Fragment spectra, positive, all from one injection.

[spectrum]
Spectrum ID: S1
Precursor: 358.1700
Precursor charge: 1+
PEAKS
209.1019/7 (C8H17O6+); 226.1284/2; 241.0705/3;
259.0811/60 (C11H15O7+); 295.1021/100 (C11H19O9+); 341.1443/10 (C13H25O10+)
Annotation: Ion formula probably C13H28NO10+. Retention 1230 s. CE 35.

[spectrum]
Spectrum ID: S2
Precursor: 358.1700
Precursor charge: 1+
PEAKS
209.1022/8 (C8H17O6+); 241.0707/2; 259.0815/51 (C11H15O7+);
260.0850/3; 294.0967/3; 295.1024/100 (C11H19O9+);
296.1058/4; 341.1449/13 (C13H25O10+)
Annotation: Ion formula probably C13H28NO10+. Class: Organooxygen compounds. Retention 1266 s. CE 35.

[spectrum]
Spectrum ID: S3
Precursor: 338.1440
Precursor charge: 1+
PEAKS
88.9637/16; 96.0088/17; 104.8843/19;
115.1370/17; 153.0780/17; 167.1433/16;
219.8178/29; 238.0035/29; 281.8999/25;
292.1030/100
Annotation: Mass differences fit C2H6O to 292.1030. No confident formula. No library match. Retention 1288 s. CE 35.

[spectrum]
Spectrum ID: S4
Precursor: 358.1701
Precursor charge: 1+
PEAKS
209.1022/7 (C8H17O6+); 259.0815/44 (C11H15O7+); 260.0850/3;
295.1024/100 (C11H19O9+); 296.1062/5; 341.1449/7 (C13H25O10+)
Annotation: Ion formula probably C13H28NO10+. Class: Organooxygen compounds. Retention 1320 s. CE 35.

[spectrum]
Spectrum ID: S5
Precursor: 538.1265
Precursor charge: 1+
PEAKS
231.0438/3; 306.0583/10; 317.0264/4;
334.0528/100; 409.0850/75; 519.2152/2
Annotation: Mass differences fit C5H7NO3 to 409.0850. No confident formula. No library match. Retention 1408 s. CE 35.

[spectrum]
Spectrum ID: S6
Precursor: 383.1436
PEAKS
203.0815/7 (C11H11N2O2+); 221.0922/10 (C11H13N2O3+); 227.0818/5;
245.0923/11 (C13H13N2O3+); 263.1025/100 (C13H15N2O4+); 299.1037/3;
329.1128/4; 347.1244/9 (C17H19N2O6+); 348.1085/4;
365.1346/53 (C17H21N2O7+)
Annotation: Ion formula probably C17H23N2O8+. Retention 1423 s. CE 35.

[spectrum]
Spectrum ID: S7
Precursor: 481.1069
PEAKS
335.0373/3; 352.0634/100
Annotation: Mass differences fit C5H7NO3 to 352.0634. No confident formula. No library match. Retention 1427 s. CE 35.

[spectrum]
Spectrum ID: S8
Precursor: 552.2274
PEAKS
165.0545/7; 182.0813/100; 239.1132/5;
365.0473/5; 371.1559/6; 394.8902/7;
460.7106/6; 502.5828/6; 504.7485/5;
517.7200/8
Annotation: Candidate ion formulas, none certain: C23H38NO14+, score 0.22. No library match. Retention 1444 s. CE 35.

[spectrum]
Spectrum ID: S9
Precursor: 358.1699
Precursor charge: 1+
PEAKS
209.1022/6 (C8H17O6+); 241.0708/3; 259.0813/50 (C11H15O7+);
295.1023/100 (C11H19O9+); 341.1445/9 (C13H25O10+)
Annotation: Ion formula probably C13H28NO10+. Class: Organooxygen compounds. Retention 1462 s. CE 35.

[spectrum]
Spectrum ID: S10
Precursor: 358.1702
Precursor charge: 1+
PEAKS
96.9007/2; 127.9361/2; 209.1019/5 (C8H17O6+);
259.0809/61 (C11H15O7+); 295.1020/100 (C11H19O9+); 297.3159/3;
341.1441/10 (C13H25O10+)
Annotation: Ion formula probably C13H28NO10+. Class: Organooxygen compounds. Retention 1508 s. CE 35.

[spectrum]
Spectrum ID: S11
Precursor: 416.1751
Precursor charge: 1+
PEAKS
163.0601/2; 303.0714/3; 321.0818/60 (C12H17O10+);
339.0923/100 (C12H19O11+)
Annotation: C15H30NO12+; most likely C15H26O12 as [M+NH4]+. No structure assigned. Class: Organooxygen compounds. Retention 1527 s. CE 35.

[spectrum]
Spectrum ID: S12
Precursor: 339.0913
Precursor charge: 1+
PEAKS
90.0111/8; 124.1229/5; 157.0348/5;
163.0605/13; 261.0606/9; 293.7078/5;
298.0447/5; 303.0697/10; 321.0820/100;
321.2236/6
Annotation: Mass differences fit H2O to 321.0820, C6H8O6 to 163.0605. No confident formula. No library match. Retention 1540 s. CE 35.

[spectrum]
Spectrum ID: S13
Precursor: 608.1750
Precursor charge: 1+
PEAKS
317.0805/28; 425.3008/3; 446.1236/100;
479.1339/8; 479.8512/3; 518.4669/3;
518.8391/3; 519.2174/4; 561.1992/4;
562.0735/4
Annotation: Mass differences fit C6H10O5 to 446.1236. Candidate ion formulas, none certain: C31H30NO12+, score 0.38. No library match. Retention 1547 s. CE 35.

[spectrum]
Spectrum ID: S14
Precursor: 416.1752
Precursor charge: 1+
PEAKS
163.0602/3; 303.0716/3; 321.0819/57 (C12H17O10+);
339.0924/100 (C12H19O11+)
Annotation: C15H30NO12+; most likely C15H26O12 as [M+NH4]+. No structure assigned. Class: Organooxygen compounds. Retention 1577 s. CE 35.

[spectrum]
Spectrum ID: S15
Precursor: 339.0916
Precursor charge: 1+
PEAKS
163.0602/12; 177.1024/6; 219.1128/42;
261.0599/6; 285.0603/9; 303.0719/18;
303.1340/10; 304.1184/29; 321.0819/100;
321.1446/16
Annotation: Mass differences fit H2O to 321.0819, C6H8O6 to 163.0602. No confident formula. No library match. Retention 1584 s. CE 35.

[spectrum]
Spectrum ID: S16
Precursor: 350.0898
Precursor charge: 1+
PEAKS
170.0272/7 (C7H8NO2S+); 188.0376/100 (C7H10NO3S+)
Annotation: C13H20NO8S+; most likely C13H19NO8S as [M+H]+. No structure assigned. Retention 1595 s. CE 35.

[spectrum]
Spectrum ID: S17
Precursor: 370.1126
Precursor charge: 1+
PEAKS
95.0710/3; 190.0488/5; 208.0605/100 (C10H10NO4+);
208.2110/3; 259.0816/7 (C11H15O7+); 259.1043/3;
287.7584/3; 295.1028/12; 303.7221/4;
327.0788/6
Annotation: Ion formula probably C16H20NO9+. Retention 1614 s. CE 35.

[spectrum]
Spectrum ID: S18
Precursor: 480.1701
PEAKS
169.0497/29 (C8H9O4+); 265.0713/43; 283.0811/22 (C13H15O7+);
295.1023/13 (C11H19O9+); 301.0920/39 (C13H17O8+); 312.1299/13 (C11H22NO9+);
331.1028/100 (C14H19O9+); 348.1293/28 (C14H22NO9+); 435.1478/56 (C18H27O12+);
436.1538/12
Annotation: Ion formula probably C19H30NO13+. Retention 1617 s. CE 35.

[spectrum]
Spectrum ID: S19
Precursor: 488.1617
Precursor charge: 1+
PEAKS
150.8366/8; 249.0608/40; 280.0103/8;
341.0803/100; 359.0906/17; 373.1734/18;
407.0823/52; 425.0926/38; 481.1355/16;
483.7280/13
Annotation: Candidate ion formulas, none certain: C25H25F3N3O2S+, score 0.60. Top candidate: [M+H]+ of C25H24F3N3O2S. If C25H25F3N3O2S+: assigned ions: 425.0926 C23H16F3N2OS+, 407.0823 C23H14F3N2S+. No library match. Retention 1624 s. CE 35.

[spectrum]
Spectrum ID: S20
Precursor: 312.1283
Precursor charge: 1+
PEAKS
231.0500/6 (C9H11O7+); 249.0605/100 (C9H13O8+); 259.0813/2;
277.0927/3; 295.1022/7 (C11H19O9+)
Annotation: Ion formula probably C11H22NO9+. Retention 1660 s. CE 35.

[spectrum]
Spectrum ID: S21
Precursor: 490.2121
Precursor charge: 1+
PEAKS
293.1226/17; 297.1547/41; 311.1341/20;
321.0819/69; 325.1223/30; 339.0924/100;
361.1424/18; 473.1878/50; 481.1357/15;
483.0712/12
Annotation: No confident formula. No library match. Retention 1707 s. CE 35.

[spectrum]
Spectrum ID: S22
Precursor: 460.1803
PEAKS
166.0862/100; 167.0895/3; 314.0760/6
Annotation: No confident formula. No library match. Retention 1728 s. CE 35.

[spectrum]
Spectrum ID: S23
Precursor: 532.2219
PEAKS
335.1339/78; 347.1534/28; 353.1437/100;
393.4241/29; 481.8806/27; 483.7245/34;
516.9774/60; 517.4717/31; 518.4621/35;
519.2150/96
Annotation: Candidate ion formulas, none certain: C24H40NO8P2+, score 0.24. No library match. Retention 1787 s. CE 35.

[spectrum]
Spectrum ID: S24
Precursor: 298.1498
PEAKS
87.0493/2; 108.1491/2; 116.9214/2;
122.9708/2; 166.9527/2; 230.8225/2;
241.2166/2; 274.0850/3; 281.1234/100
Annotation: Mass differences fit NH3 to 281.1234. Candidate ion formulas, none certain: C11H24NO8+, score 0.23. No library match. Retention 1805 s. CE 35.

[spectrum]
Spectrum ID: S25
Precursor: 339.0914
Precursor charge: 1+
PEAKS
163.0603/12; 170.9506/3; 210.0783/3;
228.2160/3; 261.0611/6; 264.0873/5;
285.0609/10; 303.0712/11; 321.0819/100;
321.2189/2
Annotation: Mass differences fit H2O to 321.0819, 2 H2O to 303.0712, C6H8O6 to 163.0603. Candidate ion formulas, none certain: C12H19O11+, score 0.91. Top candidate: [M+H]+ of C12H18O11. If C12H19O11+: fragments: 321.0819 C12H17O10+, 303.0712 C12H15O9+, 285.0609 C12H13O8+, 261.0611 C10H13O8+, 163.0603 C6H11O5+. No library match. Retention 1861 s. CE 35.

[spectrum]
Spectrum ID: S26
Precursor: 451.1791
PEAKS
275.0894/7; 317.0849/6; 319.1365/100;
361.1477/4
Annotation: Mass differences fit C5H8O4 to 319.1365. Candidate ion formulas, none certain: C18H28N4NaO8+, score 0.42; C24H27N4O3S+, score 0.09. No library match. Retention 1864 s. CE 35.

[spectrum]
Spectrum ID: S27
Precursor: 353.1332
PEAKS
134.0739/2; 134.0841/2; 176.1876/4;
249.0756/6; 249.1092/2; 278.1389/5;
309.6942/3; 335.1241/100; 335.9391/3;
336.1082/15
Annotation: Candidate ion formulas, none certain: C16H21N2O7+, score 0.76. Top candidate: [M+H]+ of C16H20N2O7. If C16H21N2O7+: fragment formulas: 336.1082 C16H18NO7+, 335.1241 C16H19N2O6+, 278.1389 C15H20NO4+, 249.0756 C13H13O5+. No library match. Retention 1882 s. CE 35.

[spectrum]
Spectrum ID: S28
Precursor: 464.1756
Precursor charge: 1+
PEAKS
177.0548/9 (C10H9O3+); 259.0815/44 (C11H15O7+); 279.0868/16;
295.1025/48 (C11H19O9+); 312.1286/34 (C11H22NO9+); 315.1079/100 (C14H19O8+);
332.1349/41 (C14H22NO8+); 335.1256/14; 394.9260/16;
460.7391/13
Annotation: Ion formula probably C19H30NO12+. Retention 1900 s. CE 35.

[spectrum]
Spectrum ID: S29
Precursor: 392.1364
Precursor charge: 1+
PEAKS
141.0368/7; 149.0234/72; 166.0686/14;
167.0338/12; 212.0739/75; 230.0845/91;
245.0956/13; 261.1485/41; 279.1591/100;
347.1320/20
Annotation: Mass differences fit C6H10O5 to 230.0845, C6H12O6 to 212.0739. No confident formula. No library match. Retention 1915 s. CE 35.

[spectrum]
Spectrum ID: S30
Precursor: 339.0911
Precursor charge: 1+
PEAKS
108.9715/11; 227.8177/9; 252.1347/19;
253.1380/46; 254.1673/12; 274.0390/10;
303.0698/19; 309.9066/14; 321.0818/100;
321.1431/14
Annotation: Mass differences fit H2O to 321.0818, 2 H2O to 303.0698. No confident formula. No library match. Retention 1951 s. CE 35.

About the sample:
Listed for the study as a whole: Petroselinum crispum, blank sample
Instrument: LTQ-FT (Thermo Fisher Scientific)
This injection: tissue: root; cultivar: Paramount; treatment: cultivation shelf grown; organism: Petroselinum crispum
Title: LC-MS analysis of parsley
